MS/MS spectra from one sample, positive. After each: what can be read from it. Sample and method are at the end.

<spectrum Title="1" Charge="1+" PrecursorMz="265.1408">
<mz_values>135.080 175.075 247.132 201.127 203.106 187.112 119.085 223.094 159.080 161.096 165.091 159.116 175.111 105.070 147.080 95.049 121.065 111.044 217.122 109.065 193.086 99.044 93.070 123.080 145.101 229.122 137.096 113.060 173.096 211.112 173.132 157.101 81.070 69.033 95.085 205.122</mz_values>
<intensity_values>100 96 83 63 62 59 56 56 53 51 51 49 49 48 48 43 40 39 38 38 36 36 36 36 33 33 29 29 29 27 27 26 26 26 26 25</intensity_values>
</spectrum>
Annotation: Neutral losses: C3H6 to 223.094. By mass alone: 137.096 C9H13O+, 123.080 C8H11O+, 113.060 C6H9O2+, 111.044 C6H7O2+, 109.065 C7H9O+, 99.044 C5H7O2+, 95.085 C7H11+, 95.049 C6H7O+, 93.070 C7H9+, 81.070 C6H9+, 69.033 C4H5O+. No formula scored well. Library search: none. RT = 1.3 min

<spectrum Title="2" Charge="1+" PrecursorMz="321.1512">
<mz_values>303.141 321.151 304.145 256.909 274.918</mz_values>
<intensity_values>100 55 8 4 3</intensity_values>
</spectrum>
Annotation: Neutral losses: H2O to 303.141. Ranked ion formulas (unconfirmed): C18H25O3S+, score 0.69. The first would be C18H24O3S as [M+H]+. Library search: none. RT = 1.3 min

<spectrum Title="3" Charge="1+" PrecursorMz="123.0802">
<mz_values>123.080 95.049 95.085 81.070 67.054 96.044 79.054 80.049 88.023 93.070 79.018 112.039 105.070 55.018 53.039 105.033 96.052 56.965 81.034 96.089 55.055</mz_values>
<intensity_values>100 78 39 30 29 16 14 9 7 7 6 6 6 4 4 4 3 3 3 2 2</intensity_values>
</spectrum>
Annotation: Likely formula C8H10O ([M+H]+, ion C8H11O+). RT = 1.3 min.
Peak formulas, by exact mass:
- 53.039: C4H5+
- 55.018: C3H3O+
- 67.054: C5H7+
- 79.018: C5H3O+
- 79.054: C6H7+
- 81.070: C6H9+
- 93.070: C7H9+
- 95.049: C6H7O+
- 95.085: C7H11+
- 105.070: C8H9+
- 123.080: C8H11O+ (precursor)

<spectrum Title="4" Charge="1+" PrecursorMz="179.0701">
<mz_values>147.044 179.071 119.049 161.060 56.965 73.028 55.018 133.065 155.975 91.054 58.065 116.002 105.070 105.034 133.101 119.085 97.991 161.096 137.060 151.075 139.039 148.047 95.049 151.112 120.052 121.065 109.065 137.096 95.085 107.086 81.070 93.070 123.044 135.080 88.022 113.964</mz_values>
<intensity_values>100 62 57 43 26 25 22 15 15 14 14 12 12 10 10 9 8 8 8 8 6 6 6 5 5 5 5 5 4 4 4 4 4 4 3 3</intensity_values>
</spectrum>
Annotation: Likely Coniferyl aldehyde, COc1cc(C=CC=O)ccc1O or a close isomer (C10H10O3, [M+H]+). Class: Phenols. RT = 1.3 min.
Ranked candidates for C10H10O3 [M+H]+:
- Coniferyl aldehyde, COc1cc(C=CC=O)ccc1O 23%
- 3-(3-hydroxy-4-methoxyphenyl)prop-2-enal, COc1ccc(C=CC=O)cc1O 7%
- 3-(2-hydroxy-3-methoxyphenyl)prop-2-enal, COc1cccc(C=CC=O)c1O 4%
- other 66%
Peak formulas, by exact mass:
- 55.018: C3H3O+
- 73.028: C3H5O2+
- 81.070: C6H9+
- 91.054: C7H7+
- 95.049: C6H7O+
- 95.085: C7H11+
- 105.034: C7H5O+
- 105.070: C8H9+
- 107.086: C8H11+
- 109.065: C7H9O+
- 119.049: C8H7O+
- 121.065: C8H9O+
- 133.065: C9H9O+
- 137.060: C8H9O2+
- 139.039: C7H7O3+
- 147.044: C9H7O2+
- 151.075: C9H11O2+
- 161.060: C10H9O2+
- 179.071: C10H11O3+ (precursor)

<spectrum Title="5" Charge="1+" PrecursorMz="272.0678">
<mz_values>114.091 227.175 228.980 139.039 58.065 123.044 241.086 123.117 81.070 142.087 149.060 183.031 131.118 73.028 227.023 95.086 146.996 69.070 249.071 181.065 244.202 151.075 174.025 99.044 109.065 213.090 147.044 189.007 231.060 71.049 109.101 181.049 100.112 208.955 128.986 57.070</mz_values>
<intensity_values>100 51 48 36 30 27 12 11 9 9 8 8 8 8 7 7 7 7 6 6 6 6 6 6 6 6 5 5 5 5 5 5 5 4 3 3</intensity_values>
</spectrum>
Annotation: Tentative composition C16H11NNaO2+. This ion alone may not settle the call. Much of the strong signal is not assigned to this ion. RT = 1.3 min

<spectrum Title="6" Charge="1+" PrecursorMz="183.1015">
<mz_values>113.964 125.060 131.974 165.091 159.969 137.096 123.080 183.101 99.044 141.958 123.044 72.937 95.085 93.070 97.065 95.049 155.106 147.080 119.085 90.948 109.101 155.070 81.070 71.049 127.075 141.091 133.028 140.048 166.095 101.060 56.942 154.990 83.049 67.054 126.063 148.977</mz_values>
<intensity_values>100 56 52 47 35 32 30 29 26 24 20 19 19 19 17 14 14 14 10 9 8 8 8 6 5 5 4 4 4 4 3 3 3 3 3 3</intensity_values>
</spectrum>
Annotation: Likely formula C10H14O3 ([M+H]+, ion C10H15O3+). RT = 1.4 min.
Peak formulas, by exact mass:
- 71.049: C4H7O+
- 81.070: C6H9+
- 93.070: C7H9+
- 95.049: C6H7O+
- 95.085: C7H11+
- 97.065: C6H9O+
- 99.044: C5H7O2+
- 109.101: C8H13+
- 119.085: C9H11+
- 123.044: C7H7O2+
- 123.080: C8H11O+
- 125.060: C7H9O2+
- 127.075: C7H11O2+
- 137.096: C9H13O+
- 141.091: C8H13O2+
- 147.080: C10H11O+
- 155.070: C8H11O3+
- 155.106: C9H15O2+
- 165.091: C10H13O2+
- 183.101: C10H15O3+ (precursor)

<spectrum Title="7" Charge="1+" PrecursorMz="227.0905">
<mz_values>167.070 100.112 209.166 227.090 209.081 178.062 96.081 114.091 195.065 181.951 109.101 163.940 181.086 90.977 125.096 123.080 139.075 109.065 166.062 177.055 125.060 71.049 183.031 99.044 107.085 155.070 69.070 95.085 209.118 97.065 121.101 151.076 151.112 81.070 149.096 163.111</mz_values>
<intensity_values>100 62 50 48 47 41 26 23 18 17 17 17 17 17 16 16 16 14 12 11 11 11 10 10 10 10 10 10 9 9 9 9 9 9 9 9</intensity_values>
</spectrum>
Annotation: Likely formula C11H14O5 ([M+H]+, ion C11H15O5+). RT = 1.4 min.
Peak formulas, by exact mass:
- 69.070: C5H9+
- 71.049: C4H7O+
- 81.070: C6H9+
- 95.085: C7H11+
- 97.065: C6H9O+
- 99.044: C5H7O2+
- 107.085: C8H11+
- 109.065: C7H9O+
- 109.101: C8H13+
- 121.101: C9H13+
- 123.080: C8H11O+
- 125.060: C7H9O2+
- 125.096: C8H13O+
- 139.075: C8H11O2+
- 149.096: C10H13O+
- 151.076: C9H11O2+
- 155.070: C8H11O3+
- 166.062: C9H10O3+•
- 167.070: C9H11O3+
- 177.055: C10H9O3+
- 178.062: C10H10O3+•
- 181.086: C10H13O3+
- 195.065: C10H11O4+
- 209.081: C11H13O4+
- 227.090: C11H15O5+ (precursor)

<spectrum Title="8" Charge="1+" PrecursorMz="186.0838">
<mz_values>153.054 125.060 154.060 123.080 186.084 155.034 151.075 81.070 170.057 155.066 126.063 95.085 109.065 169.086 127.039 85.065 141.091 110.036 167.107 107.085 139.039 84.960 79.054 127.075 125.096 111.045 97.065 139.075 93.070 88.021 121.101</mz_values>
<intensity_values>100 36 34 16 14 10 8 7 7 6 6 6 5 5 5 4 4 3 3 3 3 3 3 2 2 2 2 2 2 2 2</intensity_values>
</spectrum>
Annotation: Likely 3,4,5-Trimethoxyphenol, COc1cc(O)cc(OC)c1OC or a close isomer (C9H12O4, [M+H]+). Class: Phenols. The selected precursor is its M+1 isotope peak. RT = 1.4 min

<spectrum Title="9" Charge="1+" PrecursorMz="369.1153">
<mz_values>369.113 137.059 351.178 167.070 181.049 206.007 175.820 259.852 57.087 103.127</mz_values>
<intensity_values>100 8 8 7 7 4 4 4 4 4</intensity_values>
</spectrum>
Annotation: Tentative composition C15H22NaO9+. RT = 1.4 min

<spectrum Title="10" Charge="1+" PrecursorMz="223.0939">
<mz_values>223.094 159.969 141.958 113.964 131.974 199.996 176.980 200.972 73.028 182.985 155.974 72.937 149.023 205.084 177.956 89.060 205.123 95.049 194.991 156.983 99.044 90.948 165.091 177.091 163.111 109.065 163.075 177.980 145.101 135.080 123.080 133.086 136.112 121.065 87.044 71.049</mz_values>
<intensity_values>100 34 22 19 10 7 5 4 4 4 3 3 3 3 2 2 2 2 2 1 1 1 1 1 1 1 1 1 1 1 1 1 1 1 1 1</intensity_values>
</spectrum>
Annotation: Tentative composition C10H16NaO4+. This ion alone may not settle the call. RT = 1.4 min

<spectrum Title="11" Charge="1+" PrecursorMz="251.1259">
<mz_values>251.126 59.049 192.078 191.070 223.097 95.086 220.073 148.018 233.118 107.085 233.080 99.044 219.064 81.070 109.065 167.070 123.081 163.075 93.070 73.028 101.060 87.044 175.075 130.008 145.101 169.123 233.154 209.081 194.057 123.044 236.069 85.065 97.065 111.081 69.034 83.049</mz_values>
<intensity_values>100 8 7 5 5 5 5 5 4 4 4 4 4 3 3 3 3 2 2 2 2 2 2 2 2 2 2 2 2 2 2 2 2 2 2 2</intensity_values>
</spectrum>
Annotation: Likely formula C12H20O4 ([M+Na]+, ion C12H20NaO4+). This scan alone may not settle the call. RT = 1.4 min.
Peak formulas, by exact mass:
- 59.049: C3H7O+
- 69.034: C4H5O+
- 73.028: C3H5O2+
- 81.070: C6H9+
- 83.049: C5H7O+
- 85.065: C5H9O+
- 87.044: C4H7O2+
- 93.070: C7H9+
- 95.086: C7H11+
- 97.065: C6H9O+
- 99.044: C5H7O2+
- 101.060: C5H9O2+
- 107.085: C8H11+
- 109.065: C7H9O+
- 111.081: C7H11O+
- 123.044: C7H7O2+
- 123.081: C8H11O+
- 145.101: C11H13+
- 163.075: C10H11O2+
- 167.070: C9H11O3+
- 169.123: C10H17O2+
- 251.126: C12H20NaO4+ (precursor)

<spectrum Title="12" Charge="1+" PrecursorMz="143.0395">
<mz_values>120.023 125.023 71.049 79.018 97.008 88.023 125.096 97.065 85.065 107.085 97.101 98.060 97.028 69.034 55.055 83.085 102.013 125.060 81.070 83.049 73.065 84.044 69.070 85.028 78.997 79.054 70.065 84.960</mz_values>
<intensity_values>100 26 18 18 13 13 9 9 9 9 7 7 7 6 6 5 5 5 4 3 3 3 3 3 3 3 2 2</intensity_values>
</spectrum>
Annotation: By mass alone: 98.060 C5H8NO+, 97.065 C6H9O+, 71.049 C4H7O+, 69.034 C4H5O+. No formula scored well. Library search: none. RT = 1.4 min

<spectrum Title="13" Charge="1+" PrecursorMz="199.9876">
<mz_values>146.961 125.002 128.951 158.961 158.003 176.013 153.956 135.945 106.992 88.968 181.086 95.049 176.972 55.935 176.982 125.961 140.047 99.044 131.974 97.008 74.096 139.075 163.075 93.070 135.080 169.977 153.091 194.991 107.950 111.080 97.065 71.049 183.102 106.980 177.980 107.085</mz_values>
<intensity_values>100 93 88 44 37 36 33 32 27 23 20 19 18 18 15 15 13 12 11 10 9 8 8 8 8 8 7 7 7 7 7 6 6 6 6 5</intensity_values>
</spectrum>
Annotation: Reads as iron adduct ion (FeC5H8N2O3+). RT = 1.4 min

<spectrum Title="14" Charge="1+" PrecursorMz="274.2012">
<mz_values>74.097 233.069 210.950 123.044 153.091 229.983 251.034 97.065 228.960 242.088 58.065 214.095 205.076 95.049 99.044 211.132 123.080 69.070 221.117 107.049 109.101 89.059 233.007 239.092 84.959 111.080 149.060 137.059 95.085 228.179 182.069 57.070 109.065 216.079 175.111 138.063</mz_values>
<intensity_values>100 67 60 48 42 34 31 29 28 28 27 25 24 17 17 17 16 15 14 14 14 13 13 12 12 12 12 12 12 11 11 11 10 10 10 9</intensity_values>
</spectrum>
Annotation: Tentative composition C14H28NO4+. RT = 1.5 min

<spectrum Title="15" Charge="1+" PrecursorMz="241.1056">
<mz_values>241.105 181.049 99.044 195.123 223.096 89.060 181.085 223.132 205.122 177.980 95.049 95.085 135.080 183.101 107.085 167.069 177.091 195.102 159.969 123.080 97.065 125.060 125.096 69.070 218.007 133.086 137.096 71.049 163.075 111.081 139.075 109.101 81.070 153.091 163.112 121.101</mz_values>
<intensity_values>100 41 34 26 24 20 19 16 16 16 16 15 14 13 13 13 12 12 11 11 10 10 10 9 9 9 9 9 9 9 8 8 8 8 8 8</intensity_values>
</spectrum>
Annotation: Tentative composition C10H18NaO5+. RT = 1.5 min.
Peak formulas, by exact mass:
- 69.070: C5H9+
- 71.049: C4H7O+
- 81.070: C6H9+
- 89.060: C4H9O2+
- 95.049: C6H7O+
- 95.085: C7H11+
- 97.065: C6H9O+
- 99.044: C5H7O2+
- 107.085: C8H11+
- 109.101: C8H13+
- 111.081: C7H11O+
- 121.101: C9H13+
- 123.080: C8H11O+
- 125.060: C7H9O2+
- 125.096: C8H13O+
- 133.086: C6H13O3+
- 135.080: C9H11O+
- 137.096: C9H13O+
- 139.075: C8H11O2+
- 153.091: C9H13O2+
- 163.075: C10H11O2+
- 167.069: C9H11O3+
- 181.085: C10H13O3+
- 183.101: C10H15O3+
- 241.105: C10H18NaO5+ (precursor)

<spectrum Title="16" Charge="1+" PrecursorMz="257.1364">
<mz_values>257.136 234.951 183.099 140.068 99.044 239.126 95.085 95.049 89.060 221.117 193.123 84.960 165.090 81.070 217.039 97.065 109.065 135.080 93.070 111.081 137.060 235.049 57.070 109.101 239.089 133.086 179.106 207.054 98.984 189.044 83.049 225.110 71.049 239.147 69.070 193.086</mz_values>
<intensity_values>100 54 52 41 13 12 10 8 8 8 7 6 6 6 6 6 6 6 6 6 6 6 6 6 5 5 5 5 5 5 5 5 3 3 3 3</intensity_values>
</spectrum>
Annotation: Neutral losses: H2O to 239.126. By mass alone: 135.080 C9H11O+, 133.086 C6H13O3+, 109.065 C7H9O+, 99.044 C5H7O2+, 95.085 C7H11+, 93.070 C7H9+, 89.060 C4H9O2+, 83.049 C5H7O+, 81.070 C6H9+, 71.049 C4H7O+, 69.070 C5H9+, 57.070 C4H9+. Possible markers: 89.060 (polyethylene glycol unit). No formula scored well. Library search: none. RT = 1.5 min

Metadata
Source given for the study: built environment
Instrument: Q Exactive
Setting: office building
Material: linoleum surface swab
Surface location: floor_addIfOfficeOrLab
Method: C18 positive ESI Q Exactive Plus
Extract: 50% ethanol
Data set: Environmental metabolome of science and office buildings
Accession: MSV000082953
